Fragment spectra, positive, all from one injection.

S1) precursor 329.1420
81.071	17	C6H9+
95.086	22	C7H11+
97.065	23	C6H9O+
98.985	21
103.055	22	C8H7+
107.050	16	C7H7O+
107.086	18	C8H11+
123.081	17	C8H11O+
127.076	17	C7H11O2+
131.049	47	C9H7O+
137.060	20	C8H9O2+
149.060	35	C9H9O2+
182.045	36
185.063	63	C9H13O2S+
197.064	100	C10H13O2S+
217.123	53	C14H17O2+
245.118	53	C15H17O3+ (loss of CH8O2S)
263.128	75	C15H19O4+ (loss of CH6OS)
275.201	32
283.136	22	C15H23O3S+ (loss of CH2O2)
311.132	20	C16H23O4S+ (loss of H2O)
329.142	34	precursor
What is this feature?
Likely formula C16H24O5S ([M+H]+, ion C16H25O5S+). tR 726 s.

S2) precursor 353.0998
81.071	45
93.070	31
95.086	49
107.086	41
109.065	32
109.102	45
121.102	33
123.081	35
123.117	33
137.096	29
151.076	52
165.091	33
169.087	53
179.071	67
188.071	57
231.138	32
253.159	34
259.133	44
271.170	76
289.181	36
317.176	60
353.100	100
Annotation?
Fragments with one fitting formula: 123.117 C9H15+, 123.081 C8H11O+, 121.102 C9H13+, 109.102 C8H13+, 109.065 C7H9O+, 107.086 C8H11+, 95.086 C7H11+, 93.070 C7H9+, 81.071 C6H9+. No formula scored well. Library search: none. tR 724 s.

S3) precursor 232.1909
57.071	6	C4H9+
70.066	8	C4H8N+
88.076	63	C4H10NO+
97.065	3
99.045	5	C5H7O2+
106.087	100	C4H12NO2+
109.102	2
123.081	3
127.112	3
144.045	4
171.138	31	C10H19O2+ (loss of C2H7NO)
214.181	4	C12H24NO2+ (loss of H2O)
232.191	5	precursor
Identity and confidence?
Likely N,N-bis(2-hydroxyethyl)octanamide, CCCCCCCC(=O)N(CCO)CCO (C12H25NO3, [M+H]+). tR 733 s.
Candidates for C12H25NO3 [M+H]+, with the chance of each: 0.78 N,N-bis(2-hydroxyethyl)octanamide, CCCCCCCC(=O)N(CCO)CCO; 0.22 other

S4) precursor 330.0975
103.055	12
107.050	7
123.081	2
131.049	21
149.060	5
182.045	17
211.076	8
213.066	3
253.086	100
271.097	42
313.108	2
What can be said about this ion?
Formula candidates: C17H16NO6+, score 0.89. If right, neutral C17H15NO6, [M+H]+. Under C17H16NO6+: main product ions: 271.097 C16H15O4+, 253.086 C16H13O3+, 211.076 C14H11O2+, 182.045 C8H8NO4+, 149.060 C9H9O2+, 131.049 C9H7O+, 107.050 C7H7O+, 103.055 C8H7+. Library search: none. tR 727 s.

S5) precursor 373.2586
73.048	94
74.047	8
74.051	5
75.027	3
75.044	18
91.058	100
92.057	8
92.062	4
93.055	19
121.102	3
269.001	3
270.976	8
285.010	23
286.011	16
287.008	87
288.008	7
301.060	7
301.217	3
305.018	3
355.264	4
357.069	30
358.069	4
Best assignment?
Ion formula probably C20H37O6+. Some main peaks are unassigned, so the spectrum may be mixed. tR 727 s.

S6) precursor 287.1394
70.066	24	C4H8N+
76.040	8	C2H6NO2+
81.071	9	C6H9+
86.097	6	C5H12N+
93.071	6	C7H9+
95.086	10	C7H11+
97.065	5	C6H9O+
105.034	6	C7H5O+
109.102	6	C8H13+
111.117	5	C8H15+
116.071	100	C5H10NO2+
121.102	6	C9H13+
130.066	75	C9H8N+
135.117	6	C10H15+
149.133	11
153.128	6
172.076	16	C11H10NO+
195.139	6
241.086	15	C15H13O3+ (loss of CH6N2)
269.082	12
270.170	6
287.140	8	precursor
What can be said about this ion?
Tentatively 1-[3-(1H-indol-3-yl)propanoyl]pyrrolidine-2-carboxylic acid, O=C(O)C1CCCN1C(=O)CCc1c[nH]c2ccccc12 (C16H18N2O3, [M+H]+). tR 730 s.
Candidates for C16H18N2O3 [M+H]+, with the chance of each: 0.60 1-[3-(1H-indol-3-yl)propanoyl]pyrrolidine-2-carboxylic acid, O=C(O)C1CCCN1C(=O)CCc1c[nH]c2ccccc12; 0.40 other

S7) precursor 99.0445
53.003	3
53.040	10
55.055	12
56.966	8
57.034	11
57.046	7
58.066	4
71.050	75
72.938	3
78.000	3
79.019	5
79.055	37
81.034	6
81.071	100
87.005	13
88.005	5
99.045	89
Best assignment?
Ion formula probably C5H7O2+. tR 732 s.

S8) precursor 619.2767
122.060	9	C7H8NO+
140.071	90	C7H10NO2+
146.060	4	C9H8NO+
148.076	100	C9H10NO+
174.055	3
190.051	3
229.134	4	C14H17N2O+
261.124	6	C14H17N2O3+
271.145	4	C16H19N2O2+
287.140	66	C16H19N2O3+
289.155	68	C16H21N2O3+
313.120	4
392.197	7	C23H26N3O3+
402.181	3
416.199	2
420.192	2
434.209	21	C25H28N3O4+
435.216	10	C22H31N2O7+
460.188	7	C26H26N3O5+
461.196	5	C23H29N2O8+
What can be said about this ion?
Likely formula C33H38N4O8 ([M+H]+, ion C33H39N4O8+). tR 726 s.
Candidates for C33H38N4O8 [M+H]+, with the chance of each: 0.19 C=CC1=C(C)C(Cc2[nH]c(C3c4[nH]c(CC5NC(=O)C(C)=C5CCO)c(C)c4C(=O)C3C(=O)O)c(CCC(=O)O)c2C)NC1=O (in silico); 0.81 other

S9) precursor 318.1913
55.055	4	C4H7+
81.071	7	C6H9+
95.086	12	C7H11+
97.065	39	C6H9O+
99.045	100	C5H7O2+
101.060	11	C5H9O2+
107.086	10	C8H11+
109.065	7	C7H9O+
109.102	7	C8H13+
111.045	4	C6H7O2+
113.060	5	C6H9O2+
115.076	20	C6H11O2+
121.102	10	C9H13+
123.081	6	C8H11O+
125.060	5	C7H9O2+
157.086	20	C8H13O3+
192.066	6
206.082	24
219.139	5	C14H19O2+ (loss of CH9NO4)
220.097	21	C12H14NO3+ (loss of C3H14O3)
237.149	8	C14H21O3+ (loss of CH7NO3)
300.161	7
Identity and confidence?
Ion formula C15H28NO6+; adduct and structure open. A better scan would help confirm this. tR 728 s.

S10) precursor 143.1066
54.035	11
55.055	69	C4H7+ (loss of C4H8O2)
57.071	9	C4H9+ (loss of C4H6O2)
59.050	10	C3H7O+ (loss of C5H8O)
67.055	12	C5H7+ (loss of C3H8O2)
69.034	18	C4H5O+ (loss of C4H10O)
69.071	53	C5H9+ (loss of C3H6O2)
71.050	25	C4H7O+ (loss of C4H8O)
73.066	8	C4H9O+ (loss of C4H6O)
79.055	17	C6H7+ (loss of C2H8O2)
81.071	13	C6H9+ (loss of C2H6O2)
83.050	19	C5H7O+ (loss of C3H8O)
83.086	100	C6H11+ (loss of C2H4O2)
84.045	8
85.065	74	C5H9O+ (loss of C3H6O)
97.065	44	C6H9O+ (loss of C2H6O)
97.102	90	C7H13+ (loss of CH2O2)
107.086	26	C8H11+ (loss of 2 H2O)
125.060	17
125.071	18
125.097	47	C8H13O+ (loss of H2O)
143.107	30	precursor
Annotation?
Likely formula C8H14O2 ([M+H]+, ion C8H15O2+). tR 724 s.

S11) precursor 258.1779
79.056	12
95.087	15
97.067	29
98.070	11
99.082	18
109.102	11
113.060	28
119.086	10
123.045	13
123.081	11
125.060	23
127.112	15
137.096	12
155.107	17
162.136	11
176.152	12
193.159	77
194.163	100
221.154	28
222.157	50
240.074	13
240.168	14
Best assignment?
Ion formula probably C14H25O4+. What was isolated is the M+1 isotope of that ion. tR 719 s.

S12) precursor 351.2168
81.071	37	C6H9+
93.071	21	C7H9+
95.050	23	C6H7O+
95.086	26	C7H11+
107.086	23	C8H11+
109.065	49	C7H9O+
121.102	22	C9H13+
133.101	17	C10H13+
135.081	18	C9H11O+
145.101	19	C11H13+
165.091	26	C10H13O2+
217.123	19	C14H17O2+
231.138	56	C15H19O2+
241.123	18
247.170	17	C16H23O2+
259.133	100
297.186	25	C20H25O2+ (loss of 3 H2O)
308.068	24
315.197	22	C20H27O3+ (loss of 2 H2O)
323.092	33
333.206	26
351.213	25
Identity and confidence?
Likely formula C20H30O5 ([M+H]+, ion C20H31O5+). tR 721 s.

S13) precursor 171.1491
55.055	17	C4H7+
57.071	11	C4H9+
69.071	74	C5H9+
72.045	28	C3H6NO+ (loss of C6H13N)
81.071	18	C6H9+ (loss of C3H10N2O)
83.050	17	C5H7O+ (loss of C4H12N2)
83.086	37	C6H11+ (loss of C3H8N2O)
89.072	56	C3H9N2O+ (loss of C6H10)
93.071	36	C7H9+ (loss of C2H10N2O)
95.086	25	C7H11+ (loss of C2H8N2O)
97.065	27	C6H9O+ (loss of C3H10N2)
97.102	12	C7H13+ (loss of C2H6N2O)
107.086	40	C8H11+ (loss of CH8N2O)
109.102	18	C8H13+ (loss of CH6N2O)
111.045	41
111.081	41	C7H11O+ (loss of C2H8N2)
111.117	14	C8H15+ (loss of CH4N2O)
125.097	43	C8H13O+ (loss of CH6N2)
135.117	57
153.091	48
153.128	37
171.150	100	precursor
Best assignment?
Likely formula C9H18N2O ([M+H]+, ion C9H19N2O+). A better scan would help confirm this. tR 717 s.
Candidates for C9H18N2O [M+H]+, with the chance of each: 0.20 3-Cyclohexyl-1,1-dimethylurea, CN(C)C(=O)NC1CCCCC1; 0.80 other

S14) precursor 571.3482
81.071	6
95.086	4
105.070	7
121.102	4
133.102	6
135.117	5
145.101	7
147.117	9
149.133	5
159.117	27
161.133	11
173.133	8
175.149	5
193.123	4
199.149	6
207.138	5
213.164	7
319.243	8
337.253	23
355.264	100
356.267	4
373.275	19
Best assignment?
Likely formula C30H50O10 ([M+H]+, ion C30H51O10+). Some main peaks are unassigned, so the spectrum may be mixed. tR 725 s.

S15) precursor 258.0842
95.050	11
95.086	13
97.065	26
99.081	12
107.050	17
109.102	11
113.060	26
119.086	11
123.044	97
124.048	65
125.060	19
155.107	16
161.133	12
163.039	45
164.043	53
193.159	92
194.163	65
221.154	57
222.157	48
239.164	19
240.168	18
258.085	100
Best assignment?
Fragments with one fitting formula: 113.060 C6H9O2+, 107.050 C7H7O+, 99.081 C6H11O+, 97.065 C6H9O+, 95.086 C7H11+, 95.050 C6H7O+. No formula scored well. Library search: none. tR 722 s.

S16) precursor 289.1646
55.055	4	C4H7+
67.055	4
69.071	5	C5H9+
71.050	18	C4H7O+
79.055	5	C6H7+
81.071	4
83.086	4
93.071	9	C7H9+
95.050	4	C6H7O+
95.086	18	C7H11+
97.065	100	C6H9O+
99.081	6	C6H11O+
101.060	4
107.086	5	C8H11+
109.102	14	C8H13+
111.081	11	C7H11O+
115.076	6	C6H11O2+
121.102	6	C9H13+
123.081	10	C8H11O+
135.117	6	C10H15+
137.096	8	C9H13O+
155.107	47	C9H15O2+
Which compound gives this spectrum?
Ion formula probably C14H25O6+. tR 720 s.

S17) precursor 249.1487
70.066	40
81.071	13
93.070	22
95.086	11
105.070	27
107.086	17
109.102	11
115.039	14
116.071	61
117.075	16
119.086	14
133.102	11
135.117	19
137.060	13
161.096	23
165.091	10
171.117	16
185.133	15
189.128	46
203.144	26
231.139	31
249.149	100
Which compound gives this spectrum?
Losses from the precursor: H2O to 231.139, CH2O2 to 203.144, C2H4O2 to 189.128, CH2O2 + H2O to 185.133. Fragments with one fitting formula: 171.117 C13H15+, 135.117 C10H15+, 133.102 C10H13+, 119.086 C9H11+, 115.039 C5H7O3+, 109.102 C8H13+, 107.086 C8H11+, 105.070 C8H9+, 95.086 C7H11+, 93.070 C7H9+, 81.071 C6H9+, 70.066 C4H8N+. No formula scored well. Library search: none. tR 728 s.

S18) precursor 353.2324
81.071	44	C6H9+
93.070	29	C7H9+
95.050	35	C6H7O+
95.086	47	C7H11+
107.086	44	C8H11+
109.065	31	C7H9O+
109.102	45	C8H13+
111.081	25	C7H11O+
121.102	45	C9H13+
123.081	33	C8H11O+
123.117	44	C9H15+
133.102	27	C10H13+
135.081	28	C9H11O+
137.096	31	C9H13O+
139.112	25	C9H15O+
147.117	25	C11H15+
169.086	32	C9H13O3+
236.038	100
299.201	35	C20H27O2+ (loss of 3 H2O)
307.075	36
317.213	35	C20H29O3+ (loss of 2 H2O)
335.225	33
Annotation?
Likely formula C20H32O5 ([M+H]+, ion C20H33O5+). tR 717 s.

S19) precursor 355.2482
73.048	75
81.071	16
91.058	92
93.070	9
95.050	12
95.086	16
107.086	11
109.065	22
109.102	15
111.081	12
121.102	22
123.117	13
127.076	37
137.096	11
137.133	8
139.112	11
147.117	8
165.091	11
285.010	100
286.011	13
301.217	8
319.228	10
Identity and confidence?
Likely formula C20H34O5 ([M+H]+, ion C20H35O5+). Some main peaks are unassigned, so the spectrum may be mixed. tR 724 s.

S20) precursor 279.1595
57.071	12	C4H9+
81.071	5	C6H9+
93.070	6	C7H9+
95.050	3
95.086	6	C7H11+
97.065	4	C6H9O+
107.086	4
109.065	3
109.102	4
121.102	4	C9H13+
123.081	3
137.096	4
141.055	8	C7H9O3+
149.024	100	C8H5O3+
159.117	3
165.128	8	C11H17O+
215.107	10	C14H15O2+ (loss of C2H8O2)
215.142	3
233.117	9	C14H17O3+ (loss of C2H6O)
243.102	7
261.112	10
279.158	7	precursor
Best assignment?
Likely formula C16H22O4 ([M+H]+, ion C16H23O4+). Likely class: Benzene and substituted derivatives. tR 732 s.
Candidates for C16H22O4 [M+H]+, with the chance of each: 0.30 Dibutyl phthalate, CCCCOC(=O)c1ccccc1C(=O)OCCCC; 0.08 Diisobutyl phthalate, CC(C)COC(=O)c1ccccc1C(=O)OCC(C)C; 0.04 bis(2-methylpropyl) benzene-1,4-dicarboxylate, CC(C)COC(=O)c1ccc(C(=O)OCC(C)C)cc1; 0.58 other

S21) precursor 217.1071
55.055	8	C4H7+
69.071	15	C5H9+
79.055	8	C6H7+
81.070	7	C6H9+
83.050	11	C5H7O+
83.086	6	C6H11+
85.066	5	C5H9O+
89.060	19	C4H9O2+
93.070	5	C7H9+
97.065	5	C6H9O+
101.060	14	C5H9O2+
111.045	72	C6H7O2+
111.117	14	C8H15+
121.102	11	C9H13+ (loss of CH4O5)
125.096	7	C8H13O+ (loss of C2H4O4)
129.055	12	C6H9O3+ (loss of C4H8O2)
155.071	100	C8H11O3+ (loss of C2H6O2)
171.117	6
173.081	98	C8H13O4+ (loss of C2H4O)
181.123	6
199.097	10	C10H15O4+ (loss of H2O)
217.107	58	precursor
What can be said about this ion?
Likely formula C10H16O5 ([M+H]+, ion C10H17O5+). tR 721 s.
Candidates, with the chance of each: 0.30 Lactone G (AA-DEG), O=C1CCCCC(=O)OCCOCCO1 as [M+H]+; 0.10 bis(2-hydroxyethyl) hexanedioate, O=C(CCCCC(=O)OCCO)OCCO as [M+H-H2O]+; 0.09 6-[2-(2-hydroxyethoxy)ethoxy]-6-oxohexanoic acid, O=C(O)CCCCC(=O)OCCOCCO as [M+H-H2O]+; 0.51 other

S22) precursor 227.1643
95.086	31	C7H11+
99.045	35	C5H7O2+
107.086	54	C8H11+
109.065	83	C7H9O+
109.102	30	C8H13+
121.102	100	C9H13+
123.081	87	C8H11O+
133.101	58	C10H13+ (loss of C3H10O3)
135.117	31	C10H15+ (loss of C3H8O3)
145.101	34	C11H13+ (loss of C2H10O3)
149.096	50	C10H13O+ (loss of C3H10O2)
149.133	30	C11H17+ (loss of C2H6O3)
151.076	61
151.112	50	C10H15O+ (loss of C3H8O2)
163.112	88	C11H15O+ (loss of C2H8O2)
167.107	56	C10H15O2+ (loss of C3H8O)
173.133	58	C13H17+ (loss of 3 H2O)
181.123	66	C11H17O2+ (loss of C2H6O)
191.107	89
191.143	56	C13H19O+ (loss of 2 H2O)
209.118	89
209.154	69	C13H21O2+ (loss of H2O)
Which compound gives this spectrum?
Likely formula C13H22O3 ([M+H]+, ion C13H23O3+). tR 726 s.

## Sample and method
Organism or sample type: Mus musculus
MS platform: Q-Exactive
Study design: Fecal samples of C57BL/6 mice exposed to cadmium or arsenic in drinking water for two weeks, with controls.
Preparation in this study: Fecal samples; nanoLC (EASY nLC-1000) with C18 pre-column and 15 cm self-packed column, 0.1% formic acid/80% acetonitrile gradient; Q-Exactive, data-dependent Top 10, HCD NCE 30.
Method: nanoLC Q-Exactive positive DDA
Medium: drinking water
Time: 2 weeks exposure
Strain: C57BL/6
Material: feces
Data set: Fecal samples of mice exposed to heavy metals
